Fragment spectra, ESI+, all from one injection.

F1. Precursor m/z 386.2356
87.0435 ... 100 "C4H7O2+"
89.0592 ... 37 "C4H9O2+"
95.0486 ... 2
97.0640 ... 2
103.0383 ... 10 "C4H7O3+"
107.0699 ... 2
113.0589 ... 6 "C6H9O2+"
117.0536 ... 2
117.0905 ... 3
131.0694 ... 32 "C6H11O3+"
133.0851 ... 23 "C6H13O3+"
175.0957 ... 8 "C8H15O4+"
177.1111 ... 6 "C8H17O4+"
195.1208 ... 2
201.1104 ... 2
219.1211 ... 15
232.9262 ... 3
250.9368 ... 2
283.1730 ... 8 "C12H27O7+"
307.1731 ... 7 "C14H27O7+"
325.8596 ... 2
386.2366 ... 2 "C16H36NO9+ (precursor)"
What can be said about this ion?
Likely formula C16H32O9 ([M+NH4]+, ion C16H36NO9+). Estimated probability 0.90. Observed at 233 s.
Chance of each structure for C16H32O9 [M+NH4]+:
- 13% COC(=O)CCOCCOCCOCCOCCOCCOCCO
- 87% not listed

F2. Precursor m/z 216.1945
86.0598 ... 5 "C4H8NO+"
92.9492 ... 3
100.0752 ... 12 "C5H10NO+"
115.0746 ... 3
133.9275 ... 2
148.1718 ... 1
151.9380 ... 7
157.0000 ... 2
157.0253 ... 8
169.9491 ... 2
174.9755 ... 6
186.8261 ... 2
192.9852 ... 4
198.0229 ... 3
198.1840 ... 100 "C12H24NO+"
216.1949 ... 51 "C12H26NO2+ (precursor)"
Identity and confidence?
Best ion formula, uncertain: C12H26NO2+. The call may need more than this one scan. Estimated probability 0.84. Observed at 279 s.

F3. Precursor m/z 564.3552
79.9809 ... 1
87.0436 ... 100 "C4H7O2+"
89.0592 ... 67 "C4H9O2+ (*CCOCCO)"
95.0490 ... 2
103.0745 ... 6 "C5H11O2+"
113.0593 ... 7 "C6H9O2+"
117.0898 ... 3
131.0695 ... 20 "C6H11O3+"
133.0851 ... 39 "C6H13O3+ (*CCOCCOCCO)"
147.1006 ... 3
157.0855 ... 2
175.0956 ... 15 "C8H15O4+"
177.1112 ... 11 "C8H17O4+ (*CCOCCOCCOCCO)"
193.1050 ... 2
219.1216 ... 6 "C10H19O5+"
221.1376 ... 1
297.1893 ... 1
348.1274 ... 1
504.5479 ... 2
515.3057 ... 2
529.5579 ... 2
554.8549 ... 1
Identity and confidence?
Likely dodecaethylene glycol, OCCOCCOCCOCCOCCOCCOCCOCCOCCOCCOCCOCCO (C24H50O13, [M+NH4]+). Class: Organooxygen compounds. Estimated probability 0.85. Observed at 291 s.
Chance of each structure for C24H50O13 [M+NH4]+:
- 85% dodecaethylene glycol, OCCOCCOCCOCCOCCOCCOCCOCCOCCOCCOCCOCCO
- 15% not listed

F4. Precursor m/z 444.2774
87.0436 ... 42 "C4H7O2+"
89.0592 ... 90 "C4H9O2+"
90.0622 ... 3
103.0384 ... 100 "C4H7O3+"
103.0749 ... 6 "C5H11O2+"
106.8648 ... 3
107.0697 ... 5 "C4H11O3+"
131.0697 ... 9 "C6H11O3+"
133.0852 ... 51 "C6H13O3+"
147.0648 ... 7 "C6H11O4+"
163.0953 ... 4
175.0950 ... 4
177.1111 ... 16 "C8H17O4+"
186.1285 ... 3
207.1221 ... 4
221.1356 ... 4
Best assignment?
Likely formula C19H38O10 ([M+NH4]+, ion C19H42NO10+). Estimated probability 0.87. Observed at 308 s.
Chance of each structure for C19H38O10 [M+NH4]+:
- 14% COCCOCCOCCOCCOCCOCCOCCOCCC(=O)OC
- 5% OCCOCCOCCOCCOCCOCCOCCOCCOCC1CO1
- 81% not listed

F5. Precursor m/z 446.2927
87.0436 ... 13 "C4H7O2+"
89.0592 ... 93 "C4H9O2+"
103.0747 ... 100 "C5H11O2+ (*CCOCCOC)"
107.0697 ... 2
117.0907 ... 2
130.0858 ... 2
131.0697 ... 4
133.0851 ... 57 "C6H13O3+"
147.1006 ... 42 "C7H15O3+ (*CCOCCOCCOC)"
162.8182 ... 1
175.0957 ... 3
177.1109 ... 19 "C8H17O4+"
191.1266 ... 2
221.1372 ... 3
231.1678 ... 1
283.1746 ... 2
379.8015 ... 1
385.2412 ... 3
429.2669 ... 19 "C19H41O10+"
429.3215 ... 2
446.2942 ... 5 "C19H44NO10+ (precursor)"
Best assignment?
Likely nonaethylene glycol monomethyl ether, COCCOCCOCCOCCOCCOCCOCCOCCOCCO (C19H40O10, [M+NH4]+). Class: Organooxygen compounds. Estimated probability 0.73. Observed at 255 s.
Chance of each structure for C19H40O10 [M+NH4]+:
- 73% nonaethylene glycol monomethyl ether, COCCOCCOCCOCCOCCOCCOCCOCCOCCO
- 27% not listed

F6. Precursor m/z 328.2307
89.0591 ... 11 "C4H9O2+"
101.0590 ... 5 "C5H9O2+"
103.0747 ... 100 "C5H11O2+"
133.0855 ... 8 "C6H13O3+"
147.1006 ... 38 "C7H15O3+"
191.1283 ... 3
192.2200 ... 3
235.9113 ... 3
240.9077 ... 4
283.1729 ... 4
295.0109 ... 3
311.2054 ... 9 "C14H31O7+"
328.2309 ... 9 "C14H34NO7+ (precursor)"
Identity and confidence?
[M+NH4]+ of C14H30O7; a weak lead is COCCOCCOCCOCCOCCOCCOC or something close to it. Class: Organooxygen compounds. Estimated probability 0.51. Observed at 254 s.
Chance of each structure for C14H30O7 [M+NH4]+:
- 32% COCCOCCOCCOCCOCCOCCOC
- 6% COCCOCCOCCOCCCOCCOCCO
- 5% OCCOCCOCCCOCCCOCCOCCO
- 57% not listed

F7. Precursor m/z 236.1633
80.9477 ... 2
82.9444 ... 3
84.9598 ... 1
86.0960 ... 40 "C5H12N+"
100.1115 ... 26 "C6H14N+"
101.1192 ... 7
107.0483 ... 2 "C7H7O+"
109.0269 ... 1
135.0433 ... 18 "C8H7O2+"
149.0590 ... 1
177.0535 ... 30
177.0885 ... 2
212.8526 ... 2
213.0726 ... 1
213.9445 ... 1
236.1631 ... 100 "C14H22NO2+ (precursor)"
Best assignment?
Likely formula C14H22NO2 ([M]+, ion C14H22NO2+). Estimated probability 0.82. Observed at 42 s.
Chance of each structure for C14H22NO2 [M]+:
- 51% (4-carboxyphenyl)methyl-triethylazanium, CC[N+](CC)(CC)Cc1ccc(C(=O)O)cc1
- 49% not listed

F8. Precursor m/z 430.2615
86.0594 ... 1
87.0435 ... 100 "C4H7O2+"
89.0591 ... 5 "C4H9O2+"
113.0590 ... 2
131.0695 ... 13 "C6H11O3+"
133.0852 ... 2
157.0852 ... 1
175.0952 ... 21 "C8H15O4+"
195.1214 ... 4
219.1216 ... 10 "C10H19O5+"
236.1484 ... 2
237.1322 ... 3
263.1480 ... 6
280.1733 ... 2
430.2620 ... 6 "C18H40NO10+ (precursor)"
Which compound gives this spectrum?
Best ion formula, uncertain: C18H40NO10+. Estimated probability 0.71. Observed at 233 s.

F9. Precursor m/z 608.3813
80.9739 ... 2
87.0436 ... 100 "C4H7O2+"
89.0592 ... 73 "C4H9O2+ (*CCOCCO)"
103.0382 ... 4
103.0749 ... 6 "C5H11O2+"
113.0589 ... 10 "C6H9O2+"
117.0902 ... 4 "C6H13O2+"
131.0694 ... 21 "C6H11O3+"
133.0851 ... 49 "C6H13O3+ (*CCOCCOCCO)"
147.1004 ... 3
157.0850 ... 4
175.0955 ... 14 "C8H15O4+"
177.1107 ... 12 "C8H17O4+ (*CCOCCOCCOCCO)"
218.9825 ... 3
219.1210 ... 8 "C10H19O5+"
314.9424 ... 3
407.2147 ... 3
447.3360 ... 3
531.7966 ... 3
608.3802 ... 4 "C26H58NO14+ (precursor)"
What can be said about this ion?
Likely HO-PEG13-OH, OCCOCCOCCOCCOCCOCCOCCOCCOCCOCCOCCOCCOCCO (C26H54O14, [M+NH4]+). Class: Organooxygen compounds. Estimated probability 0.78. Observed at 300 s.
Chance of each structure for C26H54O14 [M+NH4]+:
- 78% HO-PEG13-OH, OCCOCCOCCOCCOCCOCCOCCOCCOCCOCCOCCOCCOCCO
- 22% not listed

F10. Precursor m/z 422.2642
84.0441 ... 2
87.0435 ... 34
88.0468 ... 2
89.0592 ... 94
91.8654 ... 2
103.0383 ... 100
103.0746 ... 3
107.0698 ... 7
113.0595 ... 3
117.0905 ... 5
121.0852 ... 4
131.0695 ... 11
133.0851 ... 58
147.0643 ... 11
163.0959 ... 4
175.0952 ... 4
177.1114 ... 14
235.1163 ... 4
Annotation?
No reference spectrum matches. Formula candidates: C20H41NO6P+ (93% of fragment height). Top candidate: [M+H]+ of C20H40NO6P. Assuming C20H41NO6P+: fragment formulas: 133.0851 C6H13O3+, 131.0695 C6H11O3+, 121.0852 C5H13O3+, 117.0905 C6H13O2+, 107.0698 C4H11O3+, 103.0383 C4H7O3+, 89.0592 C4H9O2+, 87.0435 C4H7O2+. Observed at 302 s.

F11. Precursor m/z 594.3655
85.8990 ... 2
87.0436 ... 100 "C4H7O2+"
89.0592 ... 56 "C4H9O2+"
95.0487 ... 4 "C6H7O+"
103.0752 ... 3
113.0590 ... 19 "C6H9O2+"
121.0854 ... 2
131.0695 ... 20 "C6H11O3+"
133.0851 ... 40 "C6H13O3+"
139.0750 ... 2
157.0854 ... 4 "C8H13O3+"
175.0958 ... 10 "C8H15O4+"
177.1113 ... 11 "C8H17O4+"
219.1219 ... 4 "C10H19O5+"
221.1373 ... 2
232.8483 ... 2
283.1732 ... 3
327.2011 ... 2
463.8056 ... 2
Identity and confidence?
Likely formula C25H52O14 ([M+NH4]+, ion C25H56NO14+). Estimated probability 0.80. Observed at 263 s.

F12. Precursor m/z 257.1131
89.0592 ... 94 "C4H9O2+"
91.8662 ... 7
107.0250 ... 100 "C4H8ClO+"
133.0850 ... 43 "C6H13O3+"
140.0669 ... 5
151.0512 ... 41 "C6H12ClO2+"
160.0452 ... 4
177.1121 ... 4
192.9611 ... 11
195.0782 ... 13
215.9767 ... 10
257.1132 ... 15 "C10H22ClO5+ (precursor)"
Which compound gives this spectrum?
Tentatively 2-[2-[2-[2-(2-chloroethoxy)ethoxy]ethoxy]ethoxy]ethanol, OCCOCCOCCOCCOCCCl (C10H21ClO5, [M+H]+). Class: Organooxygen compounds. Estimated probability 0.64. Observed at 232 s.
Chance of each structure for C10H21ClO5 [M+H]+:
- 64% 2-[2-[2-[2-(2-chloroethoxy)ethoxy]ethoxy]ethoxy]ethanol, OCCOCCOCCOCCOCCCl
- 36% not listed

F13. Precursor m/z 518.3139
87.0437 ... 15 "C4H7O2+"
89.0592 ... 100 "C4H9O2+"
91.8660 ... 2
131.0693 ... 4 "C6H11O3+"
133.0851 ... 72 "C6H13O3+"
177.1113 ... 23 "C8H17O4+"
221.1372 ... 4 "C10H21O5+"
221.8737 ... 2
240.2583 ... 2
248.7934 ... 2
283.1723 ... 3
284.8424 ... 2
285.8053 ... 2
327.1992 ... 3
371.2260 ... 4 "C16H35O9+"
415.2513 ... 38 "C18H39O10+"
445.0898 ... 2
468.4604 ... 2
518.3114 ... 6 "C22H48NO12+ (precursor)"
Best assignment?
Likely formula C22H44O12 ([M+NH4]+, ion C22H48NO12+). Estimated probability 0.85. Observed at 269 s.
Chance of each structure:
- 23% COC(=O)CCOCCOCCOCCOCCOCCOCCOCCOCCOCCO as [M+NH4]+
- 22% NOCCOCCOCCOCCOCCOCCOCCOCCOCCOCCOCCO as [M+H]+
- 55% not listed

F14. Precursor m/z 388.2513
87.0435 ... 100 "C4H7O2+"
89.0590 ... 12 "C4H9O2+"
113.0588 ... 8 "C6H9O2+"
131.0694 ... 33 "C6H11O3+"
133.0847 ... 10 "C6H13O3+"
175.0950 ... 10 "C8H15O4+"
202.1550 ... 4
219.1211 ... 17
245.1858 ... 5
307.1736 ... 16 "C14H27O7+"
370.2394 ... 6
388.2499 ... 10 "C16H38NO9+ (precursor)"
Best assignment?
[M+NH4]+ of C16H34O9; a weak lead is Octaethylene glycol, OCCOCCOCCOCCOCCOCCOCCOCCO or something close to it. Class: Organooxygen compounds. Estimated probability 0.65. Observed at 168 s.
Chance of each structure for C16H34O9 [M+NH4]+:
- 33% Octaethylene glycol, OCCOCCOCCOCCOCCOCCOCCOCCO
- 67% not listed

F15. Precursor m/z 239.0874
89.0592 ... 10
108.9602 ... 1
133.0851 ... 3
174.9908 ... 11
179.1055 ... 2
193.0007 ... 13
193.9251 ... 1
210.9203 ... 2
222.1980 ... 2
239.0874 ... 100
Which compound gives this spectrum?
The ion is C10H16NaO5+. This ion alone may not settle the call. Observed at 262 s.

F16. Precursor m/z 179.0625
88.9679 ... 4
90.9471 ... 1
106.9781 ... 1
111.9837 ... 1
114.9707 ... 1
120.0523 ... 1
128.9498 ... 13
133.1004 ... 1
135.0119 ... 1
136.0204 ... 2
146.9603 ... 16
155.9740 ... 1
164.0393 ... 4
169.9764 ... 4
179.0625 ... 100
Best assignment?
Best ion formula, uncertain: C9H11N2S+. The call may need more than this one scan. Observed at 242 s.

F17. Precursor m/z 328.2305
87.0435 ... 13 "C4H7O2+"
89.0592 ... 100 "C4H9O2+"
103.0387 ... 3
103.0744 ... 3
107.0696 ... 4
117.0537 ... 2
131.0692 ... 12 "C6H11O3+"
133.0850 ... 59 "C6H13O3+"
165.1114 ... 2
175.0956 ... 9 "C8H15O4+"
177.1109 ... 24 "C8H17O4+"
195.1215 ... 5 "C8H19O5+"
205.1054 ... 4
239.1477 ... 5 "C10H23O6+"
241.0002 ... 3
251.1469 ... 6 "C11H23O6+"
259.0098 ... 3
269.1578 ... 12 "C11H25O7+"
283.1734 ... 48 "C12H27O7+"
293.1568 ... 2
311.1679 ... 10
328.2310 ... 8 "C14H34NO7+ (precursor)"
Identity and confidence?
Tentatively CCOCCOCCOCCOCCOCCOCCO (C14H30O7, [M+NH4]+). Class: Organooxygen compounds. Estimated probability 0.60. Observed at 203 s.
Chance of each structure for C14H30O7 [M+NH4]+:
- 60% CCOCCOCCOCCOCCOCCOCCO
- 40% not listed

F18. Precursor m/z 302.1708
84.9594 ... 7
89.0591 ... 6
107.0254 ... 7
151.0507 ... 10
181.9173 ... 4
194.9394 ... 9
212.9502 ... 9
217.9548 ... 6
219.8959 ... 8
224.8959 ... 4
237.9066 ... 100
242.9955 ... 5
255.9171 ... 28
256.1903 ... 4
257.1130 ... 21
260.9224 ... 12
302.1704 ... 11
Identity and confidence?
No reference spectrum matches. No formula scored well. Neutral losses: C2H7N to 257.1130. Observed at 231 s.

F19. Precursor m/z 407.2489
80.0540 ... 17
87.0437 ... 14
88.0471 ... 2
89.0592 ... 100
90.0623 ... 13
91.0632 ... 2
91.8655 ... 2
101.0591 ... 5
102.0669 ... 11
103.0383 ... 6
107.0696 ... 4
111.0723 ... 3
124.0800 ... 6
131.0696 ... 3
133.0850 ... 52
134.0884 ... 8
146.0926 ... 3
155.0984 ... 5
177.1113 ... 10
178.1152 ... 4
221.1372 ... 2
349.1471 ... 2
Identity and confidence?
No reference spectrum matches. No formula scored well. Observed at 302 s.

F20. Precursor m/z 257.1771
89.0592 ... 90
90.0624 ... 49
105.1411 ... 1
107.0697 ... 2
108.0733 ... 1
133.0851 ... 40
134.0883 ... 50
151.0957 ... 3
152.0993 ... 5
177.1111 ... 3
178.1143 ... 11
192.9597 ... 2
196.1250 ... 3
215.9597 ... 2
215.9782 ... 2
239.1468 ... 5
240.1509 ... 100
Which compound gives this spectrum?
The ion is C10H26NO6+. What was isolated is the M+1 isotope of that ion. Observed at 131 s.

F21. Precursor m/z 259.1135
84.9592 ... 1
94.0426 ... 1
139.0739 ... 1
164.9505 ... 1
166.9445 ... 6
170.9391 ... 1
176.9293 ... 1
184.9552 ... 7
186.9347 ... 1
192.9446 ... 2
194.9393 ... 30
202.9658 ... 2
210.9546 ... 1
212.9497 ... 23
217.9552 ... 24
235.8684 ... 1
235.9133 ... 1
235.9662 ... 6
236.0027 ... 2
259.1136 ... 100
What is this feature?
Reads as inorganic or metal-containing ion. Estimated probability 0.80. Observed at 176 s.

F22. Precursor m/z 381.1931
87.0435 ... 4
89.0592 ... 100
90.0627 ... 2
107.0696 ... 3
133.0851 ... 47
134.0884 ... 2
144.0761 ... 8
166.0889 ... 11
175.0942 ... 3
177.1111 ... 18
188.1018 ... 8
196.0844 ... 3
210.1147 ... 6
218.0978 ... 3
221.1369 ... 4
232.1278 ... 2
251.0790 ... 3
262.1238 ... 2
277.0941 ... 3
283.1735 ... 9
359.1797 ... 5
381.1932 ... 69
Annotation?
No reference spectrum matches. No formula scored well. Observed at 289 s.

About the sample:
Acquired on: Q Exactive
Study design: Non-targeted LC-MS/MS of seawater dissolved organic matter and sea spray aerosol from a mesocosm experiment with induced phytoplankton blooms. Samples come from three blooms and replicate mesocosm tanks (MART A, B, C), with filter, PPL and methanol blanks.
Run type: blank
Dataset: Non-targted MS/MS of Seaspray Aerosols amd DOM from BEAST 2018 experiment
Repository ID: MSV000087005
